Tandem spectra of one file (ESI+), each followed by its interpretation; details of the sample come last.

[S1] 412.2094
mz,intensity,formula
60.0816,12,C3H10N+
67.0550,6,C5H7+
71.0736,3,
86.0970,35,C5H12N+
104.1074,76,C5H14NO+
109.1015,6,C8H13+
124.9999,15,C2H6O4P+
184.0733,71,C5H15NO4P+
229.1436,3,C12H21O4+
394.1985,3,
412.2090,100,C17H35NO8P+ (precursor)
A weak lead: LPC 9:1;O, C17H34NO8P, [M+H]+. Estimated probability 0.76. Eluted at 314 s.

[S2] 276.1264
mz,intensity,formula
56.0503,8,C3H6N+
58.9958,7,C2H3S+
67.0550,6,C5H7+
69.0706,4,C5H9+
76.0222,6,C2H6NS+
79.0548,3,C6H7+
81.0705,3,C6H9+
86.0065,8,C3H4NS+
86.9904,6,C3H3OS+
91.0547,5,C7H7+
93.0703,12,C7H9+
95.0861,4,C7H11+
97.0111,9,C5H5S+
107.0858,3,C8H11+
109.1015,9,C8H13+
119.0856,3,C9H11+
132.0114,11,C4H6NO2S+
135.0805,5,C9H11O+
137.0961,4,C9H13O+
154.1226,12,C9H16NO+
172.1331,5,C9H18NO2+
195.0836,6,C11H15OS+ (loss of CH7NO3)
212.1101,14,
213.0939,3,
230.1209,10,C11H20NO2S+ (loss of CH2O2)
258.1157,11,
259.1003,6,C12H19O4S+ (loss of NH3)
276.1261,100,C12H22NO4S+ (precursor)
The ion is C12H22NO4S+. Class: Carboxylic acids and derivatives. Estimated probability 1.00. Eluted at 314 s.

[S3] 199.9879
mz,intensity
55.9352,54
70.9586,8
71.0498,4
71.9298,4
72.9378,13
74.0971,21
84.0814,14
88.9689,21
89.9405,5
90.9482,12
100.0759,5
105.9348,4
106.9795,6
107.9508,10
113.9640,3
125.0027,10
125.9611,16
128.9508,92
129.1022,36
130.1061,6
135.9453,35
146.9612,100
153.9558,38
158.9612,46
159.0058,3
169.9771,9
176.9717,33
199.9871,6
Reads as inorganic or metal-containing ion. Estimated probability 0.80. Eluted at 315 s.

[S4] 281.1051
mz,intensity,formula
60.0816,95,C3H10N+
117.0576,3,
143.0729,4,
152.0259,9,C8H7ClN+
176.0259,2,
178.0421,4,
180.0209,100,C9H7ClNO+
222.0314,75,
281.1047,44,C14H18ClN2O2+ (precursor)
Ion C14H18ClN2O2+, likely [M]+ of C14H18ClN2O2; structure open. Estimated probability 0.84. Eluted at 316 s.
Candidates for C14H18ClN2O2 [M]+, with the chance of each: 0.07 C[N+](C)(C)C(Cc1c[nH]c2ccc(Cl)cc12)C(=O)O (in silico); 0.05 C[N+](C)(C)C(Cc1c[nH]c2c(Cl)cccc12)C(=O)O (in silico); 0.88 none of these

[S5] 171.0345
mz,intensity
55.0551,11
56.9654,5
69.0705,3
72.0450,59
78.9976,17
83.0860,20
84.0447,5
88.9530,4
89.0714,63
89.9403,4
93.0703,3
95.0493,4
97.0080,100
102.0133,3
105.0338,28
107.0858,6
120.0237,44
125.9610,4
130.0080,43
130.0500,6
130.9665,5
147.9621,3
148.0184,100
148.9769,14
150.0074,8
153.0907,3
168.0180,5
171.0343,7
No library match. No confident formula. Fragments with one fitting formula: 84.0447 C4H6NO+. Eluted at 316 s.

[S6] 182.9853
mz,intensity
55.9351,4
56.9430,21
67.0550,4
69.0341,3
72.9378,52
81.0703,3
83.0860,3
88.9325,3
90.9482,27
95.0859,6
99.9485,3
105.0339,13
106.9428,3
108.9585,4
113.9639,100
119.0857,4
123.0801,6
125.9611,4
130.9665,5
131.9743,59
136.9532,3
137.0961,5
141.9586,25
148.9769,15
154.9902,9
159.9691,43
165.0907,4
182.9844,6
Reads as inorganic or metal-containing ion. This scan alone may not settle the call. Estimated probability 0.78. Eluted at 317 s.

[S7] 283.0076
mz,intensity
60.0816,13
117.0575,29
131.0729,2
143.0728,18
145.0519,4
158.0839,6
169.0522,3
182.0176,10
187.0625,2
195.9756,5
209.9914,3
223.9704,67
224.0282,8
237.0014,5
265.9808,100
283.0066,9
The ion is C11H12BrN2O2+. Eluted at 318 s.

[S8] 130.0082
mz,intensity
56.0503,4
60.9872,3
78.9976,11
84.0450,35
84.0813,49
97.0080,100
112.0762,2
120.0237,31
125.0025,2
Likely aluminium adduct ion: AlC3H5NO3+. Estimated probability 0.52. Eluted at 319 s.

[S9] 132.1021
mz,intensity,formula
69.0706,4,
86.0970,100,C5H12N+ (loss of CH2O2)
104.0497,5,
132.1017,4,C6H14NO2+ (precursor)
Tentatively Isoleucine, CCC(C)C(N)C(=O)O or a related isomer (C6H13NO2, [M+H]+). Class: Carboxylic acids and derivatives. Estimated probability 0.53. Eluted at 321 s.
Candidates for C6H13NO2 [M+H]+, with the chance of each: 0.53 Isoleucine, CCC(C)C(N)C(=O)O; 0.09 Leucine, CC(C)CC(N)C(=O)O; 0.03 Norleucine, CCCCC(N)C(=O)O; 0.35 none of these

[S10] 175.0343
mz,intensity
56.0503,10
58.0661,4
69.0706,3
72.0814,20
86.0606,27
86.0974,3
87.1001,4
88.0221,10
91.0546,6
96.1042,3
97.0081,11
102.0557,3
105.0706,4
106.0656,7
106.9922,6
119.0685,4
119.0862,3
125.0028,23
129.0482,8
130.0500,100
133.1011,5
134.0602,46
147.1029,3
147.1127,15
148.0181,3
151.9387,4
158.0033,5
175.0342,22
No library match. No confident formula. Eluted at 321 s.

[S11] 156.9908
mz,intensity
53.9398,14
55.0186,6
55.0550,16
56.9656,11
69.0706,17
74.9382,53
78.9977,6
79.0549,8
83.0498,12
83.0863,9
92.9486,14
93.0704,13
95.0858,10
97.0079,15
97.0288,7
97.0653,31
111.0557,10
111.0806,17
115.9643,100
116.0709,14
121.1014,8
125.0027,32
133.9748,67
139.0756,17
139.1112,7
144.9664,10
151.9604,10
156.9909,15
Reads as inorganic or metal-containing ion. Estimated probability 0.80. Eluted at 321 s.

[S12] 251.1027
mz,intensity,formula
57.0342,6,C3H5O+
59.0499,100,C3H7O+
60.0451,9,C2H6NO+
70.0293,7,C3H4NO+
73.0289,3,
81.0703,3,
88.0398,32,C3H6NO2+
94.0656,31,C6H8N+ from *c1ccccc1N
95.0862,3,
99.0810,3,
107.0860,2,
117.0910,17,
120.0442,11,C7H6NO+ from *C(=O)c1ccccc1N
130.0498,13,C5H8NO3+ from *CC(NC(C)=O)C(=O)O
136.0752,3,
142.1230,12,
146.0600,55,C9H8NO+
150.0546,5,C8H8NO2+
158.0447,26,C6H8NO4+ from *C(=O)CC(NC(C)=O)C(=O)O
163.0867,4,C9H11N2O+ (loss of C3H4O3)
174.0548,32,C10H8NO2+ (loss of C2H7NO2)
175.1325,4,
192.0646,15,
206.1200,7,
209.0919,4,C10H13N2O3+ (loss of C2H2O)
212.9224,2,
233.0914,8,
251.1025,4,C12H15N2O4+ (precursor)
[M+H]+ of C12H14N2O4, probably 2-acetamido-4-(2-aminophenyl)-4-oxobutanoic acid, CC(=O)NC(CC(=O)c1ccccc1N)C(=O)O. Estimated probability 0.70. Eluted at 323 s.
Candidates for C12H14N2O4 [M+H]+, with the chance of each: 0.70 2-acetamido-4-(2-aminophenyl)-4-oxobutanoic acid, CC(=O)NC(CC(=O)c1ccccc1N)C(=O)O; 0.30 none of these

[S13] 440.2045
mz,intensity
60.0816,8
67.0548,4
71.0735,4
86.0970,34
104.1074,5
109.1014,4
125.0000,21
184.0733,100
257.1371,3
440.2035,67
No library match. Formula candidates: C23H31NNaO6+ 0.31. Fragments with one fitting formula: 86.0970 C5H12N+. Eluted at 323 s.

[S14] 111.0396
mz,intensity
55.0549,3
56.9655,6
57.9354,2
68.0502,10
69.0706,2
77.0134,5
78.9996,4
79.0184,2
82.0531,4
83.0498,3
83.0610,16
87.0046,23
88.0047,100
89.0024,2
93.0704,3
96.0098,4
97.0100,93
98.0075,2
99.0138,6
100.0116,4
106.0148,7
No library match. No confident formula. Eluted at 324 s.

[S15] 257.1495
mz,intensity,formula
50.0346,5,
55.0549,18,C4H7+
59.9478,5,
67.0549,7,C5H7+
69.0705,5,C5H9+
70.0971,4,
71.0863,5,C5H11+
81.0705,7,C6H9+
83.0609,10,C4H7N2+
83.0860,21,C6H11+
84.0450,41,C4H6NO+
88.0763,8,C4H10NO+
91.0543,5,C7H7+
93.0371,14,
95.0859,9,C7H11+
101.0718,9,C4H9N2O+
107.0861,6,C8H11+
109.1014,6,C8H13+
111.0807,20,C7H11O+
119.0849,5,
128.1068,10,C7H14NO+
129.0658,20,C5H9N2O2+
130.0499,100,C5H8NO3+
147.0766,29,C5H11N2O3+
208.1458,5,
239.1824,5,
240.1224,17,
257.1496,52,C12H21N2O4+ (precursor)
Ion C12H21N2O4+, likely [M+H]+ of C12H20N2O4; structure open. Class: Carboxylic acids and derivatives. Estimated probability 0.72. Eluted at 326 s.
Candidates for C12H20N2O4 [M+H]+, with the chance of each: 0.17 N(2)-[(2E)-3-methylhex-2-enoyl]-glutamine, CCCC(C)=CC(=O)NC(CCC(N)=O)C(=O)O; 0.06 5-amino-2-(hept-2-enoylamino)-5-oxopentanoic acid, CCCCC=CC(=O)NC(CCC(N)=O)C(=O)O (in silico); 0.77 none of these

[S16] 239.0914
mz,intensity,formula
55.0186,5,C3H3O+
79.0548,2,
91.0546,4,C7H7+
93.0704,3,
105.0702,4,C8H9+
119.0493,4,
119.0859,3,
133.0648,5,C9H9O+
147.0803,5,C10H11O+ (loss of C2H4O4)
149.0958,2,
161.0596,3,
165.0545,12,C9H9O3+ (loss of C3H6O2)
175.0753,4,C11H11O2+ (loss of CH2O2 + H2O)
177.0910,2,
179.0701,92,C10H11O3+ (loss of C2H4O2)
193.0859,100,C11H13O3+ (loss of CH2O2)
221.0805,14,
239.0910,58,C12H15O5+ (precursor)
Ion C12H15O5+, likely [M+H]+ of C12H14O5; structure open. Estimated probability 0.80. Eluted at 327 s.
Candidates for C12H14O5 [M+H]+, with the chance of each: 0.40 3-carboxy-4-methyl-5-propylene-2-furanpropanoic acid, CC=Cc1oc(CCC(=O)O)c(C(=O)O)c1C; 0.05 3,4-dimethyl-5-carboxyethyl-2-furanacrylic acid, Cc1c(C=CC(=O)O)oc(CCC(=O)O)c1C; 0.55 none of these

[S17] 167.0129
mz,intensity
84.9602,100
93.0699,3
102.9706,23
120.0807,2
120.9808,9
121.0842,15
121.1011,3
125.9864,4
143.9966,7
Reads as inorganic or metal-containing ion. Estimated probability 0.80. Eluted at 328 s.

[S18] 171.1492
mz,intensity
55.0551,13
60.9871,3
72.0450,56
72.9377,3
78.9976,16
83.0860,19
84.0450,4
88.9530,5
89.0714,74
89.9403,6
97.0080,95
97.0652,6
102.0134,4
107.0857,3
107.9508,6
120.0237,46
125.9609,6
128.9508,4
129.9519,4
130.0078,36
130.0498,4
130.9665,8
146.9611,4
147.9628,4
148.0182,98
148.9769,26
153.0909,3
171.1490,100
Ion C9H19N2O+, likely [M+H]+ of C9H18N2O; structure open. Much of the strong signal is not assigned to this ion. Eluted at 329 s.

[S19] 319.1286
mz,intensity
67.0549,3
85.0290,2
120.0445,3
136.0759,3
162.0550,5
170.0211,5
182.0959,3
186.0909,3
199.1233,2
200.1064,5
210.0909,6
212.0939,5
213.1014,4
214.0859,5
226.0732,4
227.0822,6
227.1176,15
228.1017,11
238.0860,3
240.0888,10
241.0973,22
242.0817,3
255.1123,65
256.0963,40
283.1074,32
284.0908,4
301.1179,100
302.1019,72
The ion is C16H19N2O5+. Eluted at 330 s.

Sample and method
Species: Homo sapiens
Study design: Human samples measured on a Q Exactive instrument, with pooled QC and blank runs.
Sample: method: Q Exactive
Dataset: data grenoble-08-06-2020-blabla
Keywords: chu
